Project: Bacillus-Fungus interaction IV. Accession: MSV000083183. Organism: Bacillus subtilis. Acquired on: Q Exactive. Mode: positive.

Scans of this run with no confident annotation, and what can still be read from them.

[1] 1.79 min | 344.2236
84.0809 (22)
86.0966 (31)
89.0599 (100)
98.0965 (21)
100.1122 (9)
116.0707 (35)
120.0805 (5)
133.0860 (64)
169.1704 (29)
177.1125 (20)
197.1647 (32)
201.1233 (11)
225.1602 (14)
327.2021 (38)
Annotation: Low-mass fragments fit 133.0860 C6H13O3+, 120.0805 C8H10N+, 116.0707 C5H10NO2+, 100.1122 C6H14N+, 98.0965 C6H12N+, 89.0599 C4H9O2+, 86.0966 C5H12N+, 84.0809 C5H10N+. Possible markers: 133.0860 (polyethylene glycol unit), 89.0599 (polyethylene glycol unit), 86.0966 (leucine or isoleucine immonium).

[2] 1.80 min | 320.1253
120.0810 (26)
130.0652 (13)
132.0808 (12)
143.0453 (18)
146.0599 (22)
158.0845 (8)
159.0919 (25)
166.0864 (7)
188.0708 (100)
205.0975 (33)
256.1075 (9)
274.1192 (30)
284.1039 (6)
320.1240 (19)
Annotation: [M+H]+ of C15H17N3O5; a weak lead is NC(CC(=O)NC(Cc1c[nH]c2ccccc12)C(=O)O)C(=O)O or something close to it. Likely class: Carboxylic acids and derivatives.
Ranked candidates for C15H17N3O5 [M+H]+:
  NC(CC(=O)NC(Cc1c[nH]c2ccccc12)C(=O)O)C(=O)O: 0.40
  aspartyltryptophan, NC(CC(=O)O)C(=O)NC(Cc1c[nH]c2ccccc12)C(=O)O: 0.21
  something else: 0.39
Assigned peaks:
  320.1240 precursor
  284.1039 C15H14N3O3+ (2 H2O lost)
  274.1192 C14H16N3O3+ (CH2O2 lost)
  256.1075 C14H14N3O2+ (CH2O2 + H2O lost)
  205.0975 C11H13N2O2+
  188.0708 C11H10NO2+
  166.0864 C9H12NO2+
  159.0919 C10H11N2+
  146.0599 C9H8NO+
  143.0453 C5H7N2O3+
  132.0808 C9H10N+
  130.0652 C9H8N+
  120.0810 C8H10N+

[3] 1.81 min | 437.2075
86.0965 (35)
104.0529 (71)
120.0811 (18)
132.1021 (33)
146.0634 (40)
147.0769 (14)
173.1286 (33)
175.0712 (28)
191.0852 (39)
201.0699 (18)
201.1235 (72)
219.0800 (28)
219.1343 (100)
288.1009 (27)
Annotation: Low-mass fragments fit 173.1286 C8H17N2O2+, 147.0769 C5H11N2O3+, 132.1021 C6H14NO2+, 120.0811 C8H10N+, 86.0965 C5H12N+. Possible markers: 120.0811 (phenylalanine immonium), 86.0965 (leucine or isoleucine immonium). Formula candidates: C17H33N4O7S+ (score 0.08, explains 100%).

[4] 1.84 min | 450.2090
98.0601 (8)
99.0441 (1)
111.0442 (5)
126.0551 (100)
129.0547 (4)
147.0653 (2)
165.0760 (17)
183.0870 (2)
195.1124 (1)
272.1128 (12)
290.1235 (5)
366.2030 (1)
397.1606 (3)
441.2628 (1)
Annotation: Likely formula C18H28N2O10 ([M+NH4]+, ion C18H32N3O10+).
Assigned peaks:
  290.1235 C12H20NO7+
  272.1128 C12H18NO6+
  165.0760 C6H13O5+
  126.0551 C6H8NO2+
  111.0442 C6H7O2+
  98.0601 C5H8NO+

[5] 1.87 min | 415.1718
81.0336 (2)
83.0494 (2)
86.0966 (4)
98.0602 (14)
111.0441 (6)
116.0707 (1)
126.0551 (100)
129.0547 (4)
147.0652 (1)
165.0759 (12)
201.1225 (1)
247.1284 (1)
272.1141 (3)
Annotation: Best ion formula, uncertain: C18H27N2O9+. This ion alone may not settle the call.
Assigned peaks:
  165.0759 C6H13O5+
  129.0547 C6H9O3+
  126.0551 C6H8NO2+
  111.0441 C6H7O2+
  98.0602 C5H8NO+
  86.0966 C5H12N+

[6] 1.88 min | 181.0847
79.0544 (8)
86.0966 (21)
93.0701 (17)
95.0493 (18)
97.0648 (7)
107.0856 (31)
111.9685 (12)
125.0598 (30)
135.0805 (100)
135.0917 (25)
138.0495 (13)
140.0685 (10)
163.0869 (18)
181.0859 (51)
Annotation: Low-mass fragments fit 135.0917 C8H11N2+, 135.0805 C9H11O+, 125.0598 C7H9O2+, 107.0856 C8H11+, 97.0648 C6H9O+, 95.0493 C6H7O+, 93.0701 C7H9+, 79.0544 C6H7+.

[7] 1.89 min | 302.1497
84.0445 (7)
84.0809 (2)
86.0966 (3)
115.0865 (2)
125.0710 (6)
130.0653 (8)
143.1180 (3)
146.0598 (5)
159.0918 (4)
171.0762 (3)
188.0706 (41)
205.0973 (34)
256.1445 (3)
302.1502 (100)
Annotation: [M+H]+ of C16H19N3O3; a weak lead is prolyltryptophan, O=C(O)C(Cc1c[nH]c2ccccc12)NC(=O)C1CCCN1 or something close to it. Likely class: Carboxylic acids and derivatives.
Ranked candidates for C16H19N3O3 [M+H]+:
  prolyltryptophan, O=C(O)C(Cc1c[nH]c2ccccc12)NC(=O)C1CCCN1: 0.69
  something else: 0.31
Assigned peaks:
  302.1502 precursor
  256.1445 C15H18N3O+ (CH2O2 lost)
  205.0973 C11H13N2O2+ (C5H7NO lost)
  188.0706 C11H10NO2+
  171.0762 C7H11N2O3+
  159.0918 C10H11N2+
  146.0598 C9H8NO+
  143.1180 C7H15N2O+
  130.0653 C9H8N+
  125.0710 C6H9N2O+
  86.0966 C5H12N+
  84.0445 C4H6NO+

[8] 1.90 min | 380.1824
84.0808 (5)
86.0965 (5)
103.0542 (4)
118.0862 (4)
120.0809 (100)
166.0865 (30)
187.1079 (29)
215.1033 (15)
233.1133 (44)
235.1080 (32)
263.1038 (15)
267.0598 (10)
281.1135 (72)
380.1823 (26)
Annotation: Likely formula C18H25N3O6 ([M+H]+, ion C18H26N3O6+).
Ranked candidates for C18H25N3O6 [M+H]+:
  Phe-Asp-Val, CC(C)C(NC(=O)C(CC(=O)O)NC(=O)C(N)Cc1ccccc1)C(=O)O: 0.16
  Val-Asp-Phe, CC(C)C(N)C(=O)NC(CC(=O)O)C(=O)NC(Cc1ccccc1)C(=O)O: 0.08
  something else: 0.76
Assigned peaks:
  380.1823 precursor
  281.1135 C13H17N2O5+ (C5H9NO lost)
  263.1038 C13H15N2O4+
  235.1080 C12H15N2O3+
  233.1133 C9H17N2O5+
  215.1033 C9H15N2O4+
  187.1079 C8H15N2O3+
  166.0865 C9H12NO2+
  120.0809 C8H10N+
  118.0862 C5H12NO2+
  103.0542 C8H7+
  86.0965 C5H12N+
  84.0808 C5H10N+

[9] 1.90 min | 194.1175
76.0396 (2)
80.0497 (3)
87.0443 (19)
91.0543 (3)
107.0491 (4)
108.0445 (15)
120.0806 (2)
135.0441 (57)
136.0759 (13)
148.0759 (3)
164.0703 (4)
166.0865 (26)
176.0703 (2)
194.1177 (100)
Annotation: Likely formula C11H15NO2 ([M+H]+, ion C11H16NO2+).
Ranked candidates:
  isoproterenol, CC(C)NCC(O)c1ccc(O)c(O)c1 as [M+H-H2O]+: 0.05
  2-phenyl-2-(propylamino)acetic acid, CCCNC(C(=O)O)c1ccccc1 as [M+H]+: 0.05
  2-phenyl-2-(propan-2-ylamino)acetic acid, CC(C)NC(C(=O)O)c1ccccc1 as [M+H]+: 0.03
  something else: 0.87
Assigned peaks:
  194.1177 precursor
  166.0865 C9H12NO2+ (C2H4 lost)
  164.0703 C9H10NO2+ (C2H6 lost)
  148.0759 C9H10NO+ (C2H6O lost)
  136.0759 C8H10NO+ (C3H6O lost)
  135.0441 C8H7O2+ (C3H9N lost)
  108.0445 C6H6NO+ (C5H10O lost)
  107.0491 C7H7O+ (C4H9NO lost)
  91.0543 C7H7+
  87.0443 C4H7O2+
  80.0497 C5H6N+

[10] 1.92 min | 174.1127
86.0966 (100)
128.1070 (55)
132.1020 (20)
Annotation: [M+H]+ of C8H15NO3; a weak lead is N-acetyl-l-leucine, CC(=O)NC(CC(C)C)C(=O)O or something close to it. Likely class: Carboxylic acids and derivatives.
Ranked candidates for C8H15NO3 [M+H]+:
  N-acetyl-l-leucine, CC(=O)NC(CC(C)C)C(=O)O: 0.63
  N-Acetyl-allo-isoleucine, CCC(C)C(NC(C)=O)C(=O)O: 0.06
  N-acetyl-d-norleucine, CCCCC(NC(C)=O)C(=O)O: 0.06
  something else: 0.25
Assigned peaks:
  132.1020 C6H14NO2+ (C2H2O lost)
  128.1070 C7H14NO+ (CH2O2 lost)
  86.0966 C5H12N+ (C3H4O3 lost)

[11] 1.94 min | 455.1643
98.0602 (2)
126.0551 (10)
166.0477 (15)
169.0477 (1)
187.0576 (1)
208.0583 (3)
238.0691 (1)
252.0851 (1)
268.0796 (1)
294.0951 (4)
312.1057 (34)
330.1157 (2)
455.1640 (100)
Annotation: Best ion formula, uncertain: C18H28N2NaO10+.
Ranked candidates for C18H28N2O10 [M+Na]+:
  O=C(CN1CCCC1=O)OCC(O)C(O)C(O)C(O)COC(=O)CN1CCCC1=O (in silico): 0.13
  something else: 0.87
Assigned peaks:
  455.1640 precursor
  330.1157 C12H21NNaO8+
  312.1057 C12H19NNaO7+
  294.0951 C12H17NNaO6+
  208.0583 C8H11NNaO4+
  166.0477 C6H9NNaO3+
  126.0551 C6H8NO2+
  98.0602 C5H8NO+

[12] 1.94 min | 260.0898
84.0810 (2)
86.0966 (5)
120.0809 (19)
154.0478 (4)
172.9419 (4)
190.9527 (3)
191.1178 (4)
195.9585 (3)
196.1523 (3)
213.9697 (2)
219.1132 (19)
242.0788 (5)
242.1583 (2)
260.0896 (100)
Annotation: Ion formula C12H15NNaO4+; adduct and structure open. This ion alone may not settle the call.

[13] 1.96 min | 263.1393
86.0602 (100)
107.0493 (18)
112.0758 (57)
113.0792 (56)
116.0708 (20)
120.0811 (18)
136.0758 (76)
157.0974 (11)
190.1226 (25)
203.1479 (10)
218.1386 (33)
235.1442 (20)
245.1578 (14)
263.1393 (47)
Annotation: Best ion formula, uncertain: C14H19N2O3+.
Assigned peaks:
  263.1393 precursor
  235.1442 C13H19N2O2+ (CO lost)
  190.1226 C12H16NO+ (C2H3NO2 lost)
  157.0974 C7H13N2O2+
  136.0758 C8H10NO+
  120.0811 C8H10N+
  116.0708 C5H10NO2+
  112.0758 C6H10NO+
  107.0493 C7H7O+
  86.0602 C4H8NO+

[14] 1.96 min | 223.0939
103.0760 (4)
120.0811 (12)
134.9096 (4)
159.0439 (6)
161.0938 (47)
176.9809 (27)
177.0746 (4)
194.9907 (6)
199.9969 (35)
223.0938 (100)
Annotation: Low-mass fragments fit 120.0811 C8H10N+, 103.0760 C5H11O2+. Possible markers: 120.0811 (phenylalanine immonium).

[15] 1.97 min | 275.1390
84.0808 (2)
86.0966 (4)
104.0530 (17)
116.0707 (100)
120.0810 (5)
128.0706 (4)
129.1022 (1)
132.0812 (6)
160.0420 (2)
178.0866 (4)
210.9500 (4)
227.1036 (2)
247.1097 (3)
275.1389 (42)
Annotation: Tentatively O=C(O)C1CCCN1C(=O)C1CNc2ccccc2C1 (C15H18N2O3, [M+H]+). Likely class: Carboxylic acids and derivatives.
Ranked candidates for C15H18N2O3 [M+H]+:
  O=C(O)C1CCCN1C(=O)C1CNc2ccccc2C1: 0.66
  O=C(O)C1CCCN1C(=O)C1Cc2ccccc2CN1: 0.06
  something else: 0.28
Assigned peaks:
  275.1389 precursor
  178.0866 C10H12NO2+ (C5H7NO lost)
  132.0812 C9H10N+
  128.0706 C6H10NO2+
  120.0810 C8H10N+
  116.0707 C5H10NO2+

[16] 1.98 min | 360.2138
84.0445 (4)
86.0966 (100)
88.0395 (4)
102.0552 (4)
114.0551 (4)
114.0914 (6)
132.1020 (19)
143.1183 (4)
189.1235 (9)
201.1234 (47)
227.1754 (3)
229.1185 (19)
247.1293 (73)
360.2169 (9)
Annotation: [M+H]+ of C16H29N3O6; a weak lead is Leu-Asp-Ile, CCC(C)C(NC(=O)C(CC(=O)O)NC(=O)C(N)CC(C)C)C(=O)O or something close to it.
Ranked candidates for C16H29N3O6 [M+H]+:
  Ile-Asp-Ile, CCC(C)C(N)C(=O)NC(CC(=O)O)C(=O)NC(C(=O)O)C(C)CC: 0.13
  Leu-Asp-Ile, CCC(C)C(NC(=O)C(CC(=O)O)NC(=O)C(N)CC(C)C)C(=O)O: 0.08
  Ile-Asp-Leu, CCC(C)C(N)C(=O)NC(CC(=O)O)C(=O)NC(CC(C)C)C(=O)O: 0.06
  Leu-Asp-Leu, CC(C)CC(N)C(=O)NC(CC(=O)O)C(=O)NC(CC(C)C)C(=O)O: 0.06
  something else: 0.67
Assigned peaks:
  360.2169 precursor
  247.1293 C10H19N2O5+
  229.1185 C10H17N2O4+
  201.1234 C9H17N2O3+
  189.1235 C8H17N2O3+
  132.1020 C6H14NO2+
  114.0914 C6H12NO+
  102.0552 C4H8NO2+
  86.0966 C5H12N+

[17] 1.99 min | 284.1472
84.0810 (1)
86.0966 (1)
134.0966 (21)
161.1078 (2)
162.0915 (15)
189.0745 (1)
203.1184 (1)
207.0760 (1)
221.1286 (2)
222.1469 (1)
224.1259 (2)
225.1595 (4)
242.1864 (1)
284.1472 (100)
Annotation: Likely formula C12H23NO5 ([M+Na]+, ion C12H23NNaO5+). This ion alone may not settle the call.
Assigned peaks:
  284.1472 precursor
  224.1259 C10H19NNaO3+ (C2H4O2 lost)
  222.1469 C11H21NNaO2+ (CH2O3 lost)
  189.0745 C6H14NaO5+ (C6H9N lost)
  162.0915 C10H12NO+
  134.0966 C9H12N+
  86.0966 C5H12N+
  84.0810 C5H10N+

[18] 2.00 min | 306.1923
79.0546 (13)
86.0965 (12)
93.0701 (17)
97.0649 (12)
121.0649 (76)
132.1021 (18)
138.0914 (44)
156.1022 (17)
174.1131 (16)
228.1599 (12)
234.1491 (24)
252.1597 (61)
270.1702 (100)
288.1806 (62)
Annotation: Likely formula C14H27NO6 ([M+H]+, ion C14H28NO6+).
Assigned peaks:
  288.1806 C14H26NO5+ (H2O lost)
  270.1702 C14H24NO4+ (2 H2O lost)
  252.1597 C14H22NO3+ (3 H2O lost)
  234.1491 C14H20NO2+ (H8O4 lost)
  228.1599 C12H22NO3+ (C2H6O3 lost)
  174.1131 C8H16NO3+
  156.1022 C8H14NO2+
  138.0914 C8H12NO+
  132.1021 C6H14NO2+
  121.0649 C8H9O+
  97.0649 C6H9O+
  93.0701 C7H9+
  86.0965 C5H12N+
  79.0546 C6H7+

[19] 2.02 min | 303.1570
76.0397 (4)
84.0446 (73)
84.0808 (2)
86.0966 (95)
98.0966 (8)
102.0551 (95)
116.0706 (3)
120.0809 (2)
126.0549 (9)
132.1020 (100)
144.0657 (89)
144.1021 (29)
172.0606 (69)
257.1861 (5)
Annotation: Likely formula C13H22N2O6 ([M+H]+, ion C13H23N2O6+).
Assigned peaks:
  172.0606 C7H10NO4+
  144.1021 C7H14NO2+
  144.0657 C6H10NO3+
  132.1020 C6H14NO2+
  126.0549 C6H8NO2+
  102.0551 C4H8NO2+
  98.0966 C6H12N+
  86.0966 C5H12N+
  84.0446 C4H6NO+
  76.0397 C2H6NO2+

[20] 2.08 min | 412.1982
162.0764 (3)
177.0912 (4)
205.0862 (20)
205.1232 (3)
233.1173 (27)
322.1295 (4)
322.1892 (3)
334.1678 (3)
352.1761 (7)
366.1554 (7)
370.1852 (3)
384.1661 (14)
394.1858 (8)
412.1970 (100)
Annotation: Losses from the precursor: C2H4 to 384.1661, C2H6O to 366.1554, C2H4O2 to 352.1761. Formula candidates: C20H30NO8+ (score 0.57, explains 81%). If right, neutral C20H29NO8, [M+H]+. Under C20H30NO8+: fragments: 394.1858 C20H28NO7+, 384.1661 C18H26NO8+, 370.1852 C18H28NO7+, 366.1554 C18H24NO7+, 352.1761 C18H26NO6+, 322.1295 C16H20NO6+, 233.1173 C14H17O3+, 205.1232 C13H17O2+, 205.0862 C12H13O3+, 177.0912 C11H13O2+, 162.0764 C6H12NO4+.

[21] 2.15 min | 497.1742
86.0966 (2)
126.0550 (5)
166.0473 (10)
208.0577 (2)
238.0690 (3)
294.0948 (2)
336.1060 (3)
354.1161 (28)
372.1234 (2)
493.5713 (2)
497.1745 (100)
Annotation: Likely formula C20H30N2O11 ([M+Na]+, ion C20H30N2NaO11+).
Assigned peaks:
  497.1745 precursor
  354.1161 C14H21NNaO8+
  336.1060 C14H19NNaO7+
  294.0948 C12H17NNaO6+
  238.0690 C9H13NNaO5+
  208.0577 C8H11NNaO4+
  166.0473 C6H9NNaO3+
  126.0550 C6H8NO2+
  86.0966 C5H12N+

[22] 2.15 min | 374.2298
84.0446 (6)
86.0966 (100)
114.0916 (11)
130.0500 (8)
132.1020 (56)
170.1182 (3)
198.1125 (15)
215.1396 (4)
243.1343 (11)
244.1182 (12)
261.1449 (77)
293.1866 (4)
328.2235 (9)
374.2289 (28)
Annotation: Likely formula C17H31N3O6 ([M+H]+, ion C17H32N3O6+). Likely class: Carboxylic acids and derivatives.
Ranked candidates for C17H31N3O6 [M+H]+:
  CC(C)CC(N)C(=O)NC(CCC(=O)NC(CC(C)C)C(=O)O)C(=O)O (in silico): 0.09
  CCC(C)C(N)C(=O)NC(CCC(=O)NC(CC(C)C)C(=O)O)C(=O)O (in silico): 0.03
  something else: 0.88
Assigned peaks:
  374.2289 precursor
  328.2235 C16H30N3O4+ (CH2O2 lost)
  261.1449 C11H21N2O5+
  244.1182 C11H18NO5+
  243.1343 C11H19N2O4+
  198.1125 C10H16NO3+
  132.1020 C6H14NO2+
  130.0500 C5H8NO3+
  114.0916 C6H12NO+
  86.0966 C5H12N+
  84.0446 C4H6NO+

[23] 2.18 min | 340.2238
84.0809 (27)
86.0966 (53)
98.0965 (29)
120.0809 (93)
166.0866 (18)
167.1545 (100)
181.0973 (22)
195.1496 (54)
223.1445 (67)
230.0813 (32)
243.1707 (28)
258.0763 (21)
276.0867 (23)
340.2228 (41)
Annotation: Likely formula C17H29N3O4 ([M+H]+, ion C17H30N3O4+).
Assigned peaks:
  340.2228 precursor
  243.1707 C12H23N2O3+ (C5H7NO lost)
  223.1445 C12H19N2O2+
  195.1496 C11H19N2O+
  181.0973 C9H13N2O2+
  167.1545 C10H19N2+
  166.0866 C9H12NO2+
  120.0809 C8H10N+
  98.0965 C6H12N+
  86.0966 C5H12N+
  84.0809 C5H10N+

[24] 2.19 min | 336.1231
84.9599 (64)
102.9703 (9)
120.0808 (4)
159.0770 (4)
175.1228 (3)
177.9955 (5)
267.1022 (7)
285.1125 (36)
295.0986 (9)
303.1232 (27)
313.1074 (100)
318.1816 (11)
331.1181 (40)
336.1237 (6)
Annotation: Probably not a sample metabolite as such: calcium adduct ion, CaC14H22N3O4+.

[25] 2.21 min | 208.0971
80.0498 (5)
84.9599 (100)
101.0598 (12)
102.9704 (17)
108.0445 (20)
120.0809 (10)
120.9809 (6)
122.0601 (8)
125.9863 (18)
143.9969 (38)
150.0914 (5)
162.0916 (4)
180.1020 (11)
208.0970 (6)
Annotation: Probably not a sample metabolite as such: calcium adduct ion, CaC5H18N3O3+.

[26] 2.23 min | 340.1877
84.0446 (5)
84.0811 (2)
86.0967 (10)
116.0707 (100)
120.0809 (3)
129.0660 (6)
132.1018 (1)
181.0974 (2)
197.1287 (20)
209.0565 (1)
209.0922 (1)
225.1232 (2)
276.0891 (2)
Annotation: [M+H]+ of C16H25N3O5; a weak lead is CCC(C)C(NC(=O)C1CCC(=O)N1)C(=O)N1CCCC1C(=O)O or something close to it.
Ranked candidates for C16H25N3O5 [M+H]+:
  CCC(C)C(NC(=O)C1CCC(=O)N1)C(=O)N1CCCC1C(=O)O: 0.59
  CC(C)CC(NC(=O)C1CCC(=O)N1)C(=O)N1CCCC1C(=O)O: 0.11
  something else: 0.30
Assigned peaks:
  197.1287 C10H17N2O2+
  129.0660 C5H9N2O2+
  116.0707 C5H10NO2+
  86.0967 C5H12N+
  84.0446 C4H6NO+

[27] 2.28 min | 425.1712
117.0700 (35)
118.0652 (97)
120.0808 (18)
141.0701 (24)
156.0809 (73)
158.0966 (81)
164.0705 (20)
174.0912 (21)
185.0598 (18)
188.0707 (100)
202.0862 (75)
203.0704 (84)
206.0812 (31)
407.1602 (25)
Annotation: Likely formula C23H24N2O6 ([M+H]+, ion C23H25N2O6+). Likely class: Carboxylic acids and derivatives.
Assigned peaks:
  407.1602 C23H23N2O5+ (H2O lost)
  206.0812 C11H12NO3+
  203.0704 C12H11O3+
  202.0862 C12H12NO2+
  188.0707 C11H10NO2+
  185.0598 C12H9O2+
  174.0912 C11H12NO+
  164.0705 C9H10NO2+
  158.0966 C11H12N+
  156.0809 C11H10N+
  141.0701 C11H9+
  120.0808 C8H10N+
  118.0652 C8H8N+
  117.0700 C9H9+

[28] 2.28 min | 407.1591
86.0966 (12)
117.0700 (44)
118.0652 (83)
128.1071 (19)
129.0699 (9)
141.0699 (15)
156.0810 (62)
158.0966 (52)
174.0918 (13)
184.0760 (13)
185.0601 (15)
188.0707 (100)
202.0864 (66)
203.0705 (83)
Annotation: Best ion formula, uncertain: C23H23N2O5+. This ion alone may not settle the call.
Assigned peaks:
  203.0705 C12H11O3+
  202.0864 C12H12NO2+
  188.0707 C11H10NO2+
  185.0601 C12H9O2+
  184.0760 C12H10NO+
  174.0918 C11H12NO+
  158.0966 C11H12N+
  156.0810 C11H10N+
  141.0699 C11H9+
  129.0699 C10H9+
  128.1071 C7H14NO+
  118.0652 C8H8N+
  117.0700 C9H9+
  86.0966 C5H12N+

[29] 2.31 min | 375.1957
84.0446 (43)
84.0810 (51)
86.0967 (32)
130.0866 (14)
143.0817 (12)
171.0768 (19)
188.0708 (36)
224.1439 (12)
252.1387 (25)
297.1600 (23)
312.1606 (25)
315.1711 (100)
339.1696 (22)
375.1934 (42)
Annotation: Low-mass fragments fit 171.0768 C7H11N2O3+, 143.0817 C6H11N2O2+, 130.0866 C6H12NO2+, 86.0967 C5H12N+, 84.0810 C5H10N+, 84.0446 C4H6NO+. Possible markers: 86.0967 (leucine or isoleucine immonium), 84.0810 (lysine or pipecolate immonium), 84.0446 (glutamate or glutamine fragment).
